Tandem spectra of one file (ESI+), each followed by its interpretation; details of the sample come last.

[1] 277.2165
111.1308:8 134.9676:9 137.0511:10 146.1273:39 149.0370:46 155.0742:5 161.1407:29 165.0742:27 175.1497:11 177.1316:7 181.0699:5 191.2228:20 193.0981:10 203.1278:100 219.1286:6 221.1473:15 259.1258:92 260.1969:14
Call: The ion is C18H29O2+. A better scan would help confirm this. Much of the strong signal is not assigned to this ion. tR 1275 s.

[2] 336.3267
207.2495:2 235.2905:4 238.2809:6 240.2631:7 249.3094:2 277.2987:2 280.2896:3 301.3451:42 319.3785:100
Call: The ion is C22H42NO+. A better scan would help confirm this. Much of the strong signal is not assigned to this ion. tR 1245 s.

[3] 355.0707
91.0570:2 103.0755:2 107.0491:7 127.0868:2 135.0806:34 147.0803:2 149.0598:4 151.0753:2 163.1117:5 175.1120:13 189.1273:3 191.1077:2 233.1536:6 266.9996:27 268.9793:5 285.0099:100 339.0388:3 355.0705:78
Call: Likely siloxane background ion. Confidence 0.95. tR 1129 s.

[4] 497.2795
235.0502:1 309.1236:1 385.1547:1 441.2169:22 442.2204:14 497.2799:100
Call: [M+Na]+ of C28H43O4P; best candidate, uncertain: bis(2,4-ditert-butylphenyl) hydrogen phosphate, CC(C)(C)c1ccc(OP(=O)(O)Oc2ccc(C(C)(C)C)cc2C(C)(C)C)c(C(C)(C)C)c1. Likely class: Organic phosphoric acids and derivatives. Another ion of the same compound would help confirm this. Confidence 0.51. tR 1109 s.
Assigned peaks: 441.2169: C24H35NaO4P+; 497.2799: precursor

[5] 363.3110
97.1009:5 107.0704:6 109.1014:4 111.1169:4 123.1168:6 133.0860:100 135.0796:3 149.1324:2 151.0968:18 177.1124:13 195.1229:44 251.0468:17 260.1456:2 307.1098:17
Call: C20H43O5+; most likely C20H42O5 as [M+H]+. No structure assigned. Likely class: Organooxygen compounds. Confidence 0.95. tR 1137 s.
Candidates for C20H42O5 [M+H]+, with the chance of each: 30% 3,6,9,12-Tetraoxatetracosan-1-ol, CCCCCCCCCCCCOCCOCCOCCOCCO; 4% 2-[2-[2-[2-(10-methylundecoxy)ethoxy]ethoxy]ethoxy]ethanol, CC(C)CCCCCCCCCOCCOCCOCCOCCO; 66% none of these
Assigned peaks: 97.1009: C7H13+; 107.0704: C4H11O3+; 123.1168: C9H15+; 151.0968: C6H15O4+; 195.1229: C8H19O5+

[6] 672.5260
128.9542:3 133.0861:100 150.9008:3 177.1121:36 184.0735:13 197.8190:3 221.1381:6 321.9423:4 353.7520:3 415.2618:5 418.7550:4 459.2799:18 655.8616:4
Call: Ion formula probably C34H74NO11+. This spectrum alone may not be enough to confirm it. Confidence 0.71. tR 1266 s.
Candidates for C34H70O11 [M+NH4]+, with the chance of each: 31% CCCCCCCCCCCCCCOCCOCCOCCOCCOCCOCCOCCOCCOCCOCCO; 69% none of these
Assigned peaks: 133.0861: C6H13O3+; 177.1121: C8H17O4+; 184.0735: C9H12O4+•; 221.1381: C10H21O5+; 459.2799: C20H43O11+

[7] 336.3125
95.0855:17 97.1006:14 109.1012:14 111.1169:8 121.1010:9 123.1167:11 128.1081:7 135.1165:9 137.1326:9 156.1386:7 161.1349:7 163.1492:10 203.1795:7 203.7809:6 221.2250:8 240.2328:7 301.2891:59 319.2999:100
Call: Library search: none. No confident formula. Small ions: 135.1165 C10H15+, 123.1167 C9H15+, 121.1010 C9H13+, 111.1169 C8H15+, 109.1012 C8H13+, 97.1006 C7H13+, 95.0855 C7H11+. tR 1185 s.

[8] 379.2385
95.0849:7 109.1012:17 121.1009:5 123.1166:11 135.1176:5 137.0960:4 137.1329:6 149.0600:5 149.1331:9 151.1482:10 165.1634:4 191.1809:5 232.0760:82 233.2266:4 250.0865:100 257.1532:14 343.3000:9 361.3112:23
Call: [M+NH4]+ of C24H27NO2, probably Octocrylene, CCCCC(CC)COC(=O)C(C#N)=C(c1ccccc1)c1ccccc1. Likely class: Benzene and substituted derivatives. Confidence 0.71. tR 1189 s.
Candidates for C24H27NO2 [M+NH4]+, with the chance of each: 71% Octocrylene, CCCCC(CC)COC(=O)C(C#N)=C(c1ccccc1)c1ccccc1; 14% octan-2-yl 2-cyano-3,3-diphenylprop-2-enoate, CCCCCCC(C)OC(=O)C(C#N)=C(c1ccccc1)c1ccccc1; 3% octyl 2-cyano-3,3-diphenylprop-2-enoate, CCCCCCCCOC(=O)C(C#N)=C(c1ccccc1)c1ccccc1; 12% none of these
Assigned peaks: 95.0849: C7H11+; 109.1012: C8H13+; 121.1009: C9H13+; 123.1166: C9H15+; 135.1176: C10H15+; 137.0960: C9H13O+; 137.1329: C10H17+; 149.0600: C9H9O2+; 149.1331: C11H17+; 151.1482: C11H19+; 165.1634: C12H21+; 250.0865: C16H12NO2+ (piece *OC(=O)C(C#N)=C(c1ccccc1)c1ccccc1); 257.1532: C17H21O2+

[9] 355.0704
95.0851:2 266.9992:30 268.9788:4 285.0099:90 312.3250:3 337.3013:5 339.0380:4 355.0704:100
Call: Likely siloxane background ion. Confidence 0.95. tR 1250 s.

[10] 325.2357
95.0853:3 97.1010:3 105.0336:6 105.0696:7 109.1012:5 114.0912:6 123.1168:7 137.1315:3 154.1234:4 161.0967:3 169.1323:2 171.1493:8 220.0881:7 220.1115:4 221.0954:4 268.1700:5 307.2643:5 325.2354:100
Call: Ion formula probably C19H33O4+. This spectrum alone may not be enough to confirm it. tR 1178 s.

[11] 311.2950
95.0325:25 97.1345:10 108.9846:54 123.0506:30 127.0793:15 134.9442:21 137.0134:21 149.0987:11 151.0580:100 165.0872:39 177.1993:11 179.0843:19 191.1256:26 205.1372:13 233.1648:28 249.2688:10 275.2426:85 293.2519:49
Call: Ion formula probably C20H39O2+. Much of the strong signal is not assigned to this ion. tR 1100 s.

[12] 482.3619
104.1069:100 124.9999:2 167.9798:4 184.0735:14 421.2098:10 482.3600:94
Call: Likely the lipid LPC O-16:0 (C24H52NO6P, [M+H]+). Confidence 0.82. tR 1311 s.
Assigned peaks: 104.1069: C5H14NO+; 184.0735: C5H15NO4P+; 482.3600: precursor

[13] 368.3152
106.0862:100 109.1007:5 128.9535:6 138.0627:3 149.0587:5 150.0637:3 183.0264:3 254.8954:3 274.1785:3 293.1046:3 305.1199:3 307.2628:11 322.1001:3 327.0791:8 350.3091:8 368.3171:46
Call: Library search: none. Formula candidates: C22H42NO3+ 0.64. The first would be C22H41NO3 as [M+H]+. If C22H42NO3+: peaks explained: 307.2628 C20H35O2+, 149.0587 C9H9O2+, 109.1007 C8H13+, 106.0862 C4H12NO2+. tR 1167 s.

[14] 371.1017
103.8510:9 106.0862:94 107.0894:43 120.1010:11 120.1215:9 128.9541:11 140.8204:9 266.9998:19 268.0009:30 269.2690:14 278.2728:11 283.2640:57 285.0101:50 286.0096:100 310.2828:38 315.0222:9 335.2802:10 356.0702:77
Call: Likely siloxane background ion. A better scan would help confirm this. Confidence 0.93. tR 1327 s.

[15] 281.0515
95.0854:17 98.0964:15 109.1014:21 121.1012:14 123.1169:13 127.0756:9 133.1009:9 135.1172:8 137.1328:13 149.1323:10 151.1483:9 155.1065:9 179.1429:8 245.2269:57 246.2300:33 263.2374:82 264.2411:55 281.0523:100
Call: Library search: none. No confident formula. Small ions: 98.0964 C6H12N+. tR 1257 s.

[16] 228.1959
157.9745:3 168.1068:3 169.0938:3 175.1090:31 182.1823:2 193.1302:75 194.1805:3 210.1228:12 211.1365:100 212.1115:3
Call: Ion formula probably C13H26NO2+. A better scan would help confirm this. Much of the strong signal is not assigned to this ion. tR 1239 s.

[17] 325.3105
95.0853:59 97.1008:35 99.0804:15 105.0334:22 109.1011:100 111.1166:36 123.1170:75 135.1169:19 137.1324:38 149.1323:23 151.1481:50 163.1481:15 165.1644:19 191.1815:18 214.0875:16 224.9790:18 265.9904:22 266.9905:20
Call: C21H41O2+; most likely C21H40O2 as [M+H]+. No structure assigned. Confidence 0.88. tR 1310 s.
Assigned peaks: 95.0853: C7H11+; 97.1008: C7H13+; 99.0804: C6H11O+; 109.1011: C8H13+; 111.1166: C8H15+; 123.1170: C9H15+; 135.1169: C10H15+; 137.1324: C10H17+; 149.1323: C11H17+; 151.1481: C11H19+; 163.1481: C12H19+; 165.1644: C12H21+

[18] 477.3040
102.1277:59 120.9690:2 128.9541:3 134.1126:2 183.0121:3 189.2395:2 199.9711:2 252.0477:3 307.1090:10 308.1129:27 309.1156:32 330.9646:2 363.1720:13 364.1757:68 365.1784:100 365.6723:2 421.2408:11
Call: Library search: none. No confident formula. Mass differences fit C4H8 to 421.2408. Small ions: 102.1277 C6H16N+. tR 1110 s.

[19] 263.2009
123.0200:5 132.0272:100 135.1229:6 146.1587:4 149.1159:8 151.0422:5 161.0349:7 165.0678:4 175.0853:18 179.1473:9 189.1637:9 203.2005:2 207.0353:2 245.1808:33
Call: The ion is C17H27O2+. A better scan would help confirm this. Much of the strong signal is not assigned to this ion. tR 1125 s.

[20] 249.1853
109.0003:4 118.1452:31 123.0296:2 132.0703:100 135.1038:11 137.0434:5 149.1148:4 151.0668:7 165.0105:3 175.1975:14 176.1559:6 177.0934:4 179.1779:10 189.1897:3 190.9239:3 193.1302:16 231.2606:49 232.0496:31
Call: The ion is C16H25O2+. A better scan would help confirm this. Much of the strong signal is not assigned to this ion. tR 1227 s.

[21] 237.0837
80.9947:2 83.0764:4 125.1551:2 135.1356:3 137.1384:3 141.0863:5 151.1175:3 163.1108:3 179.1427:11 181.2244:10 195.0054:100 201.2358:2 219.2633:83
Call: Probably not a sample metabolite as such: calcium adduct ion, CaC8H21O3S+. A better scan would help confirm this. Confidence 0.91. tR 1103 s.

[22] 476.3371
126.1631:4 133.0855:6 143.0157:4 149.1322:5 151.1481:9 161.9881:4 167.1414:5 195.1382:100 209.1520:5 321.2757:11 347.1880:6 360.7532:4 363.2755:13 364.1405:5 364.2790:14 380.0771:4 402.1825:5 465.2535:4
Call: Ion formula probably C28H46NO5+. Confidence 0.71. tR 1319 s.
Assigned peaks: 149.1322: C11H17+; 151.1481: C11H19+; 195.1382: C12H19O2+; 363.2755: C22H37NO3+•

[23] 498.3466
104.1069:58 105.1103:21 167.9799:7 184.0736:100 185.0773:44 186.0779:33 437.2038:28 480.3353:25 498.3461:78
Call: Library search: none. No confident formula. Mass differences fit H2O to 480.3353. Small ions: 104.1069 C5H14NO+. Often a marker: 104.1069 (choline); isomers are possible. tR 1172 s.

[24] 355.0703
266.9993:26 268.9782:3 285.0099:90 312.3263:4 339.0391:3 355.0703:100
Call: Likely siloxane background ion. Confidence 0.95. tR 1313 s.

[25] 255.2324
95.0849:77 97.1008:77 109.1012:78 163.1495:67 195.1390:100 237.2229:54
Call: C16H31O2+; most likely C16H30O2 as [M+H]+. No structure assigned. Confidence 0.96. tR 1228 s.
Assigned peaks: 95.0849: C7H11+; 97.1008: C7H13+; 109.1012: C8H13+

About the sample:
Sample origin: Homo sapiens
Acquired on: LTQ Orbitrap Velos
Study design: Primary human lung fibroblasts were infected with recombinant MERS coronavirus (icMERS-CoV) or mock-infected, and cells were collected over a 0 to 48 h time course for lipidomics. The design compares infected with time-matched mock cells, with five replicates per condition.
Sample metadata: treatment: mock infection (no virus); material: primary lung fibroblasts; method: lipidomics LC-MS/MS, positive mode, HSS T3, LTQ Orbitrap Velos; time: 0 h
Dataset: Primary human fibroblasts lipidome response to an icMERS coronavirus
